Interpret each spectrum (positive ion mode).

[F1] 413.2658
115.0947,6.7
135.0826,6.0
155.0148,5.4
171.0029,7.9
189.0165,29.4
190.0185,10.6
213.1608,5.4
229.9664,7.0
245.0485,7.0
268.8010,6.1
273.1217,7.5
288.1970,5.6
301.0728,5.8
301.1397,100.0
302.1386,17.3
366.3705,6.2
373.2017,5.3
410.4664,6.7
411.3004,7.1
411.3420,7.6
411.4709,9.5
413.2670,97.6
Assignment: Ion C24H38NaO4+, likely [M+Na]+ of C24H38O4; structure open. Observed at 13.4 min.
Candidates for C24H38O4 [M+Na]+, with the chance of each: Dioctyl Phthalate, CCCCCCCCOC(=O)c1ccccc1C(=O)OCCCCCCCC (28%); Diisooctyl phthalate, CC(C)CCCCCOC(=O)c1ccccc1C(=O)OCCCCCC(C)C (10%); none of these (62%)
Annotated peaks: 413.2670 C24H38NaO4+ (precursor); 301.1397 C16H22NaO4+

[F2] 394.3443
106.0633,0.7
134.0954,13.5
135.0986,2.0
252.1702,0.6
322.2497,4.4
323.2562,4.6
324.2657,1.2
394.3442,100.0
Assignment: [M+H]+ of C28H43N, probably DODPA, CC(C)(C)CC(C)(C)c1ccc(Nc2ccc(C(C)(C)CC(C)(C)C)cc2)cc1. Likely class: Benzene and substituted derivatives. Observed at 14.1 min.
Candidates for C28H43N [M+H]+, with the chance of each: DODPA, CC(C)(C)CC(C)(C)c1ccc(Nc2ccc(C(C)(C)CC(C)(C)C)cc2)cc1 (71%); CCCCCC(C)(C)c1ccc(Nc2ccc(C(C)(C)CCCCC)cc2)cc1 (12%); CCC(C)(C)C(C)(C)c1ccc(Nc2ccc(C(C)(C)C(C)(C)CC)cc2)cc1 (4%); none of these (13%)
Annotated peaks: 394.3442 C28H44N+ (precursor); 324.2657 C23H34N+ (*C(C)(C)c1ccc(Nc2ccc(C(C)(C)CC(C)(C)C)cc2)cc1); 322.2497 C23H32N+ (*C(C)(C)c1ccc(Nc2ccc(C(C)(C)CC(C)(C)C)cc2)cc1); 134.0954 C9H12N+

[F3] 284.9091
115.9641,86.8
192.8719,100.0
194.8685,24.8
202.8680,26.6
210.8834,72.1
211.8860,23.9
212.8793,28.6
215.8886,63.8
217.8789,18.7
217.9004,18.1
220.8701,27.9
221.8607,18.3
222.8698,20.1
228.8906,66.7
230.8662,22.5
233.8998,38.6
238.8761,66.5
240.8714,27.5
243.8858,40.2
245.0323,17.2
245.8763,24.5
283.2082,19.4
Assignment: Reads as inorganic or metal-containing ion. Observed at 15.3 min.

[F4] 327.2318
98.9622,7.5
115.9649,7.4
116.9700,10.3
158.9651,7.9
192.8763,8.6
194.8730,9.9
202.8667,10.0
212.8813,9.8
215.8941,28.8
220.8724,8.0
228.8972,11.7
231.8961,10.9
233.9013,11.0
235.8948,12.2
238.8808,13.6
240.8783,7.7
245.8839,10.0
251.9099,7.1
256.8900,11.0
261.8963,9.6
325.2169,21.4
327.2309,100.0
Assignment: Ion formula probably C22H31O2+. Observed at 15.9 min.

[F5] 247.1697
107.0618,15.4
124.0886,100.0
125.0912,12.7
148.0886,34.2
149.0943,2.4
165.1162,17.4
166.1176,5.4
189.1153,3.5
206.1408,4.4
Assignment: The ion at 124.0886 would be the monomer if this is a proton-bound dimer. Ranked ion formulas (unconfirmed): C16H23O2+ 0.52. Observed at 16.2 min.

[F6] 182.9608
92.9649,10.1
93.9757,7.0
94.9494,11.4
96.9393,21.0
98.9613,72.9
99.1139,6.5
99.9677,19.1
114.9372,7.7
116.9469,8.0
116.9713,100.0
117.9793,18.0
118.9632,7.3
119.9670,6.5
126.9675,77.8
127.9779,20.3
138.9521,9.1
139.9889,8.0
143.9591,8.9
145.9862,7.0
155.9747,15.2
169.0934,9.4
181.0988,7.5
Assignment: Reads as inorganic or metal-containing ion. Observed at 16.3 min.

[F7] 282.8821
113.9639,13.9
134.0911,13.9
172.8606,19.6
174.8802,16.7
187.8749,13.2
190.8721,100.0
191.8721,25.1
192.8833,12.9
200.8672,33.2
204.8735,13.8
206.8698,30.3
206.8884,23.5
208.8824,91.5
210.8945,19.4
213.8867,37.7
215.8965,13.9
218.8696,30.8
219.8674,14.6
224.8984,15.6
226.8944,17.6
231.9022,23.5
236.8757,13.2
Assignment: Reads as inorganic or metal-containing ion. Observed at 16.5 min.

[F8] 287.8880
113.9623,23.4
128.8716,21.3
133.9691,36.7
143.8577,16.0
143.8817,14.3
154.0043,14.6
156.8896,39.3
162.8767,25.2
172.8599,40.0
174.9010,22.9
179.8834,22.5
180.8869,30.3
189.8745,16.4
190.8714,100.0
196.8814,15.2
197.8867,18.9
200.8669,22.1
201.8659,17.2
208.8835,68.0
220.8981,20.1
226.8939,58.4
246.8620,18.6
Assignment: Ion formula probably C4H5Cl2KNO5S+. A better scan would help confirm this. Some main peaks are unassigned, so the spectrum may be mixed. Observed at 16.5 min.

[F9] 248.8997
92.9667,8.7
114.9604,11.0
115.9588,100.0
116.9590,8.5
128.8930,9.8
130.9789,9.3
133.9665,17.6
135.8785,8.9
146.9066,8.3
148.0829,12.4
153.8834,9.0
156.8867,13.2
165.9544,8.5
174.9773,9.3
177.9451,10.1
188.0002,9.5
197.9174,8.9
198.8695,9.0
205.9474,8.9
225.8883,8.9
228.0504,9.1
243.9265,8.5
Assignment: Reads as inorganic or metal-containing ion. A better scan would help confirm this. Observed at 16.6 min.

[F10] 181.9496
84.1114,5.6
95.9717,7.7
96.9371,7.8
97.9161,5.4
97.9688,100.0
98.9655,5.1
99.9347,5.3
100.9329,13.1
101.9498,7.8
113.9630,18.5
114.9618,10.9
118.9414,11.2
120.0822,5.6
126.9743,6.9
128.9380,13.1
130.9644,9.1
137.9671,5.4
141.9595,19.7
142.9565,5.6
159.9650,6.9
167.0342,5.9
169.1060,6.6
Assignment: Reads as inorganic or metal-containing ion. Observed at 16.9 min.

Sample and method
The study covers: Homo sapiens, Rattus norvegicus
Instrument: maXis
Preparation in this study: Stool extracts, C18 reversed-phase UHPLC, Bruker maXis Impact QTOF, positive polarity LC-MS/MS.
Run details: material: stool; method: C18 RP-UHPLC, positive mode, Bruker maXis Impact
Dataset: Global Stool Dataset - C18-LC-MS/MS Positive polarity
Tags: Stool
